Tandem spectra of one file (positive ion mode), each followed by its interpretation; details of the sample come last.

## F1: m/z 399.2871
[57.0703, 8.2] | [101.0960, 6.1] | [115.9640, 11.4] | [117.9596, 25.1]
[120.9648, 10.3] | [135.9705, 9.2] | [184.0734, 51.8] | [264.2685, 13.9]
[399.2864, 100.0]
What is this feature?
By mass alone: 101.0960 C6H13O+, 57.0703 C4H9+. RT = 493 s

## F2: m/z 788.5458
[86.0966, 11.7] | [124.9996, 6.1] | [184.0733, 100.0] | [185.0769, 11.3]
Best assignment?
Probably PS 36:2, C42H78NO10P, as [M+H]+. Estimated probability 0.86. RT = 513 s

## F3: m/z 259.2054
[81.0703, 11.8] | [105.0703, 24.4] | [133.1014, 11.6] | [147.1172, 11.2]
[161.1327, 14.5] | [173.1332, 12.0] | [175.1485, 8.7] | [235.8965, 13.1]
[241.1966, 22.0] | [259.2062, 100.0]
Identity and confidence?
Composition C18H27O+; not identified further. Likely class: Fatty Acyls. Estimated probability 1.00. RT = 446 s

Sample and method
Organism: Mus musculus
Acquired on: Q Exactive
Method: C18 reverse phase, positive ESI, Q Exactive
Sex: female
Material: uterus
Extract: methanol-water (1:1)
Study: ABX 3D Mouse Plates 17-21
